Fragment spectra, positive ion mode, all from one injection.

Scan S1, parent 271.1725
177.1273 = 10000 (C12H17O+ (loss of C3H10OS))
81.0700 = 8975 (C6H9+)
93.0699 = 7661 (C7H9+)
159.1168 = 7563 (C12H15+)
271.1729 = 7266 (C15H27O2S+ (precursor))
87.0264 = 6074 (C4H7S+)
149.1326 = 6006 (C11H17+)
135.1165 = 5771 (C10H15+)
95.0855 = 5332 (C7H11+)
67.0546 = 3545 (C5H7+)
133.1012 = 2566 (C10H13+)
61.0110 = 2306 (C2H5S+)
107.0854 = 2084 (C8H11+)
79.0545 = 1884 (C6H7+)
91.0541 = 1716 (C7H7+)
117.0698 = 1545 (C9H9+)
85.0650 = 1349 (C5H9O+)
121.1012 = 1274 (C9H13+)
109.1011 = 1248 (C8H13+)
105.0699 = 1157 (C8H9+)
131.0856 = 1101 (C10H11+)
119.0853 = 1062 (C9H11+)
83.0854 = 1060 (C6H11+)
69.0701 = 859 (C5H9+)
215.1795 = 723
99.0797 = 664 (C6H11O+)
57.0702 = 658 (C4H9+)
111.0807 = 634 (C7H11O+)
Result: Ion formula probably C15H27O2S+. Eluted at 396 s.
Chance of each structure for C15H26O2S [M+H]+: 5% CC(=O)C(CC1C(C)C=CCC1(C)C)SCCO; 5% CC1C=CCC(C)(C)C1CC(CC=O)SCCO; 90% other

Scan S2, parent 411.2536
411.2535 = 10000 (C26H35O4+ (precursor))
85.0284 = 6035 (C4H5O2+)
352.2555 = 1426
86.0316 = 1384
347.2549 = 1263
95.0854 = 876 (C7H11+)
109.1011 = 743 (C8H13+)
123.1166 = 612 (C9H15+)
115.0865 = 606
81.0702 = 584 (C6H9+)
83.0858 = 383 (C6H11+)
135.1159 = 332 (C10H15+)
97.1012 = 319 (C7H13+)
70.0653 = 314
69.0702 = 308 (C5H9+)
107.0856 = 306 (C8H11+)
329.7902 = 276
161.1326 = 265 (C12H17+)
177.0638 = 243
84.0807 = 242
71.9962 = 199
Result: Ion C26H35O4+, likely [M+H]+ of C26H34O4; structure open. A better scan would help confirm this. Eluted at 390 s.
Chance of each structure for C26H34O4 [M+H]+: 36% CCC=CCC=CCC=CCC=CCC=CCCCC(=O)c1c(O)cc(O)cc1O; 64% other

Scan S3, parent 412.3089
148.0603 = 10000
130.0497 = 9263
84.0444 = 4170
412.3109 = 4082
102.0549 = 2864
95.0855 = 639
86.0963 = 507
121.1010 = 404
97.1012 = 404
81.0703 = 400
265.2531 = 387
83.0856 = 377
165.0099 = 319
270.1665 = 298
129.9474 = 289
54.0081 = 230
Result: By mass alone: 148.0603 C5H10NO4+, 130.0497 C5H8NO3+, 102.0549 C4H8NO2+, 95.0855 C7H11+, 86.0963 C5H12N+, 84.0444 C4H6NO+. Possible markers: 84.0444 (glutamate or glutamine fragment). Formula: undetermined. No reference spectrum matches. Eluted at 434 s.

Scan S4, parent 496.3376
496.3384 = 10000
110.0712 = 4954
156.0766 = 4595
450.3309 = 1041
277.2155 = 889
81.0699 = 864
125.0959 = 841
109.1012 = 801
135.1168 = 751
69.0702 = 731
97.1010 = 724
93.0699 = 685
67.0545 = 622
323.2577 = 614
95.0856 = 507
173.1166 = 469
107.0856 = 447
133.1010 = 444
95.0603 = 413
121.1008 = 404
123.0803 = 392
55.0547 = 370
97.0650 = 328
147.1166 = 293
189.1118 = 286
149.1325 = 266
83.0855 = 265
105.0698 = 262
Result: Tentative formulas, best first: C26H46N3O6+ (100% of fragment height). If right, neutral C26H45N3O6, [M+H]+. If C26H46N3O6+: main product ions: 450.3309 C25H44N3O4+, 323.2577 C20H35O3+, 277.2155 C18H29O2+, 189.1118 C9H17O4+, 173.1166 C9H17O3+, 156.0766 C6H10N3O2+, 149.1325 C11H17+, 147.1166 C11H15+, 135.1168 C10H15+, 133.1010 C10H13+, 125.0959 C8H13O+, 123.0803 C8H11O+, 121.1008 C9H13+, 110.0712 C5H8N3+, 109.1012 C8H13+, 107.0856 C8H11+, 105.0698 C8H9+, 97.1010 C7H13+, 97.0650 C6H9O+, 95.0856 C7H11+, 95.0603 C5H7N2+, 93.0699 C7H9+, 83.0855 C6H11+, 81.0699 C6H9+, 69.0702 C5H9+, 67.0545 C5H7+, 55.0547 C4H7+. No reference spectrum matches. Eluted at 271 s.

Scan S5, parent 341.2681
295.0968 = 10000
277.2157 = 7725 (C18H29O2+ (loss of C2H8O2))
121.1011 = 6675 (C9H13+)
95.0855 = 5898 (C7H11+)
135.1168 = 5801 (C10H15+)
93.0699 = 4983 (C7H9+)
81.0700 = 4697 (C6H9+)
107.0855 = 4656 (C8H11+)
111.0804 = 4163 (C7H11O+)
67.0546 = 4099 (C5H7+)
109.1014 = 3354 (C8H13+)
119.0854 = 3115 (C9H11+)
133.1012 = 3049 (C10H13+)
259.2050 = 2939 (C18H27O+ (loss of C2H10O3))
83.0856 = 2893 (C6H11+)
147.1169 = 2690 (C11H15+)
161.1324 = 2595 (C12H17+)
149.1327 = 2568 (C11H17+)
55.0547 = 2549 (C4H7+)
267.1010 = 2474
85.0649 = 2334 (C5H9O+)
69.0702 = 2330 (C5H9+)
145.1012 = 2261 (C11H13+)
105.0698 = 1969 (C8H9+)
185.1319 = 1957 (C14H17+)
241.1941 = 1780 (C18H25+)
159.1171 = 1642 (C12H15+)
305.2475 = 1626 (C20H33O2+ (loss of 2 H2O))
Result: Ion C20H37O4+, likely [M+H]+ of C20H36O4; structure open. Eluted at 257 s.
Chance of each structure for C20H36O4 [M+H]+: 24% dimethyl (E)-octadec-9-enedioate, COC(=O)CCCCCCCC=CCCCCCCCC(=O)OC; 76% other

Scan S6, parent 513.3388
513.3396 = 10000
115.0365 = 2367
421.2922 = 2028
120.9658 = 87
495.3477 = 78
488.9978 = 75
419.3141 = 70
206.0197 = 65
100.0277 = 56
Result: Tentative formulas, best first: C26H50NaO8+ (71% of fragment height). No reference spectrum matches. Eluted at 371 s.

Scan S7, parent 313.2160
313.2160 = 10000 (C21H29O2+ (precursor))
267.2092 = 3511
295.2052 = 2825 (C21H27O+ (loss of H2O))
253.1945 = 2646 (C19H25+ (loss of C2H4O2))
159.1165 = 2081 (C12H15+)
107.0858 = 1689 (C8H11+)
121.1008 = 1676 (C9H13+)
105.0696 = 1600 (C8H9+)
93.0698 = 1547 (C7H9+)
151.0757 = 1464 (C9H11O2+)
81.0699 = 1447 (C6H9+)
161.1325 = 1326 (C12H17+)
185.1321 = 1317 (C14H17+)
95.0855 = 1248 (C7H11+)
173.1323 = 1237 (C13H17+)
145.1010 = 1231 (C11H13+)
119.0854 = 1154 (C9H11+)
171.1167 = 1138 (C13H15+)
109.1011 = 1125 (C8H13+)
143.0852 = 1091 (C11H11+)
135.1168 = 1087 (C10H15+)
231.1371 = 1082 (C15H19O2+ (loss of C6H10))
131.0853 = 1042 (C10H11+)
157.1013 = 949 (C12H13+)
147.1165 = 944 (C11H15+)
133.1011 = 904 (C10H13+)
183.1166 = 883 (C14H15+)
277.1944 = 872 (C21H25+ (loss of 2 H2O))
Result: Ion formula C21H29O2+; adduct and structure open. Eluted at 250 s.

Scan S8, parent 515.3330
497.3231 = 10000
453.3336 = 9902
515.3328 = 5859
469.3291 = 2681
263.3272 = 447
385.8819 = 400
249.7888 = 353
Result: Neutral losses: H2O to 497.3231. Tentative formulas, best first: C29H48NaO6+ (81% of fragment height); C26H52KO7+ (81% of fragment height). If right, neutral C29H48O6, [M+Na]+. If C29H48NaO6+: fragment formulas: 497.3231 C29H46NaO5+, 469.3291 C28H46NaO4+, 453.3336 C28H46NaO3+. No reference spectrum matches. Eluted at 431 s.

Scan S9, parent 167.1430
167.1430 = 10000 (C11H19O+ (precursor))
84.9598 = 7178
149.1325 = 3572 (C11H17+ (loss of H2O))
93.0699 = 2460 (C7H9+ (loss of C4H10O))
69.0702 = 2430 (C5H9+ (loss of C6H10O))
107.0855 = 2164 (C8H11+ (loss of C3H8O))
83.0857 = 1927 (C6H11+ (loss of C5H8O))
81.0701 = 1726 (C6H9+ (loss of C5H10O))
97.0648 = 1658 (C6H9O+ (loss of C5H10))
111.0804 = 1625 (C7H11O+ (loss of C4H8))
102.9704 = 1611
95.0855 = 1610 (C7H11+ (loss of C4H8O))
121.1012 = 1224 (C9H13+ (loss of C2H6O))
55.0548 = 1022 (C4H7+)
83.0493 = 970 (C5H7O+ (loss of C6H12))
109.1011 = 956 (C8H13+ (loss of C3H6O))
67.0546 = 808 (C5H7+)
95.0492 = 779 (C6H7O+ (loss of C5H12))
125.0962 = 610 (C8H13O+ (loss of C3H6))
79.0544 = 593 (C6H7+ (loss of C5H12O))
120.9809 = 555
57.0339 = 461 (C3H5O+)
71.0494 = 453 (C4H7O+ (loss of C7H12))
123.1168 = 421 (C9H15+ (loss of C2H4O))
85.0649 = 337 (C5H9O+ (loss of C6H10))
143.9965 = 319
97.1013 = 304 (C7H13+ (loss of C4H6O))
57.0704 = 277
Result: Ion formula C11H19O+; adduct and structure open. Eluted at 343 s.

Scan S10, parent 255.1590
135.0804 = 10000 (C9H11O+)
163.0753 = 6685
153.0910 = 5913 (C9H13O2+)
181.0858 = 4839 (C10H13O3+ (loss of C4H10O))
121.0647 = 4399 (C8H9O+)
117.0698 = 3669 (C9H9+)
93.0699 = 2612 (C7H9+)
107.0855 = 2135 (C8H11+)
107.0491 = 1975 (C7H7O+)
125.0960 = 1691 (C8H13O+)
91.0543 = 1537 (C7H7+)
79.0544 = 1376 (C6H7+)
209.1170 = 1238 (C12H17O3+ (loss of C2H6O))
139.0754 = 975 (C8H11O2+)
199.0966 = 930 (C10H15O4+ (loss of C4H8))
119.0854 = 829 (C9H11+)
255.1569 = 828 (C14H23O4+ (precursor))
145.0649 = 814
143.0708 = 551 (C7H11O3+)
67.0544 = 504 (C5H7+)
109.1012 = 495 (C8H13+)
81.0701 = 383
55.0184 = 378
111.0439 = 348
105.0700 = 333
173.1324 = 322
87.0441 = 305
145.1008 = 300
Result: Ion C14H23O4+, likely [M+H]+ of C14H22O4; structure open. Eluted at 342 s.

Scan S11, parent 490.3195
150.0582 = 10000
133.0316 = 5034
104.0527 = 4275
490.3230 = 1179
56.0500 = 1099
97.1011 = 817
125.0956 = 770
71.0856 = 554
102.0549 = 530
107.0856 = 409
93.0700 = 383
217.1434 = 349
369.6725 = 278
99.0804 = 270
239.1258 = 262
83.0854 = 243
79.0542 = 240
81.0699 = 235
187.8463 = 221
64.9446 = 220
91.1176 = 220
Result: By mass alone: 125.0956 C8H13O+, 102.0549 C4H8NO2+, 97.1011 C7H13+, 71.0856 C5H11+. Tentative formulas, best first: C25H48NO6S+ (81% of fragment height). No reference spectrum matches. Eluted at 254 s.

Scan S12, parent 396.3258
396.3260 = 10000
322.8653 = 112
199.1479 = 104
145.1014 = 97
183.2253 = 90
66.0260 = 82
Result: Ion formula probably C27H42NO+. Another ion of the same compound would help confirm this. Eluted at 262 s.

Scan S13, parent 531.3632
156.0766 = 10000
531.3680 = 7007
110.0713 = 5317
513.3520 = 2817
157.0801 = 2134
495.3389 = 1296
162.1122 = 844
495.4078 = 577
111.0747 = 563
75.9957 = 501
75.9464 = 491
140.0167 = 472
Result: Neutral losses: H2O to 513.3520. By mass alone: 162.1122 C7H16NO3+, 156.0766 C6H10N3O2+, 110.0713 C5H8N3+. Possible markers: 110.0713 (histidine immonium). Formula: undetermined. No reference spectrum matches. Eluted at 267 s.

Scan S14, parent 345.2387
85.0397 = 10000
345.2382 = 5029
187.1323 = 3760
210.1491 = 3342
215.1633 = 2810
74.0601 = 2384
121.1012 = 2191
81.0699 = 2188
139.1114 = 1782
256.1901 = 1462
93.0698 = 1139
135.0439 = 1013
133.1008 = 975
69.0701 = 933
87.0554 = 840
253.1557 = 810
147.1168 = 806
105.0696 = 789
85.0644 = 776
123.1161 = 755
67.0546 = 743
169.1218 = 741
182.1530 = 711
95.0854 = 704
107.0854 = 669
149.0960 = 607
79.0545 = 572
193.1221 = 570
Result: By mass alone: 169.1218 C10H17O2+, 149.0960 C10H13O+, 147.1168 C11H15+, 139.1114 C9H15O+, 133.1008 C10H13+, 121.1012 C9H13+, 107.0854 C8H11+, 105.0696 C8H9+, 95.0854 C7H11+, 93.0698 C7H9+, 87.0554 C3H7N2O+, 85.0644 C5H9O+, 85.0397 C3H5N2O+, 81.0699 C6H9+, 79.0545 C6H7+, 74.0601 C3H8NO+, 69.0701 C5H9+, 67.0546 C5H7+. Tentative formulas, best first: C17H33N2O5+ (87% of fragment height). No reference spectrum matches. Eluted at 264 s.

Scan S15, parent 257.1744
69.0702 = 10000 (C5H9+)
169.1044 = 8687
95.0855 = 7676 (C7H11+)
81.0700 = 6948 (C6H9+)
161.1323 = 2769 (C12H17+ (loss of C2H8O4))
55.0547 = 2690 (C4H7+)
127.0211 = 2549
119.0855 = 2546 (C9H11+)
85.0107 = 2484
61.0111 = 2283
67.0545 = 2257 (C5H7+)
135.1167 = 2227 (C10H15+)
137.1324 = 2159 (C10H17+)
83.0856 = 1719 (C6H11+)
145.0316 = 1654
93.0699 = 1622 (C7H9+)
109.1012 = 1470 (C8H13+)
229.1249 = 1338
133.1010 = 1289 (C10H13+)
105.0699 = 1276 (C8H9+)
183.1201 = 1271
79.0544 = 1123 (C6H7+)
91.0542 = 1046 (C7H7+)
71.0494 = 978 (C4H7O+)
107.0854 = 961 (C8H11+)
211.1148 = 870
123.0803 = 815 (C8H11O+)
97.1011 = 798 (C7H13+)
Result: Ion formula probably C14H25O4+. Eluted at 269 s.

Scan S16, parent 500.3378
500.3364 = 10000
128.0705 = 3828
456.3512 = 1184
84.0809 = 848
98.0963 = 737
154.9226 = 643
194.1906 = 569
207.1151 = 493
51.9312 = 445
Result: By mass alone: 128.0705 C6H10NO2+, 98.0963 C6H12N+, 84.0809 C5H10N+. Possible markers: 84.0809 (lysine or pipecolate immonium). Formula: undetermined. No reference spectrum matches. Eluted at 308 s.

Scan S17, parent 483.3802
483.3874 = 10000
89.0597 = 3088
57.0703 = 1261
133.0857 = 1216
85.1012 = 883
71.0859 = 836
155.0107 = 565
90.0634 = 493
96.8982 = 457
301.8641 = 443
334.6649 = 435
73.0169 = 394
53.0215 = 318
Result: By mass alone: 133.0857 C6H13O3+, 89.0597 C4H9O2+, 85.1012 C6H13+, 71.0859 C5H11+, 57.0703 C4H9+. Possible markers: 133.0857 (polyethylene glycol unit), 89.0597 (polyethylene glycol unit). Formula: undetermined. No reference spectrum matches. Eluted at 436 s.

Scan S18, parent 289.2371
271.2057 = 10000
145.1007 = 4446 (C11H13+)
253.1949 = 4197
147.1166 = 3315 (C11H15+)
159.1171 = 2842
107.0854 = 2764 (C8H11+)
73.0650 = 1980 (C4H9O+)
143.0854 = 1619
187.1474 = 1538 (C14H19+)
157.1012 = 1357
105.0698 = 1342 (C8H9+)
133.1009 = 1216 (C10H13+)
93.0700 = 1211 (C7H9+)
131.0858 = 1208 (C10H11+)
81.0700 = 1031 (C6H9+)
109.1009 = 971 (C8H13+)
95.0853 = 966 (C7H11+)
161.1320 = 900
185.1324 = 884
121.1009 = 856 (C9H13+)
171.1170 = 821
55.0547 = 786 (C4H7+)
79.0539 = 774 (C6H7+)
197.1341 = 707
119.0855 = 687 (C9H11+)
117.0704 = 645 (C9H9+)
183.1163 = 628
118.8681 = 520
Result: Ion formula probably C16H33O4+. Another ion of the same compound would help confirm this. Eluted at 314 s.

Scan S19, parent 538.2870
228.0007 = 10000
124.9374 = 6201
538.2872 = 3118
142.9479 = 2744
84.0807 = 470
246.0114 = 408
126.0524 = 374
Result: Tentative formulas, best first: C25H50NO5P2S+ (90% of fragment height). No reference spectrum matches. Eluted at 384 s.

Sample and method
Source given for the study: environmental samples
Mass spectrometer: Q Exactive
Sample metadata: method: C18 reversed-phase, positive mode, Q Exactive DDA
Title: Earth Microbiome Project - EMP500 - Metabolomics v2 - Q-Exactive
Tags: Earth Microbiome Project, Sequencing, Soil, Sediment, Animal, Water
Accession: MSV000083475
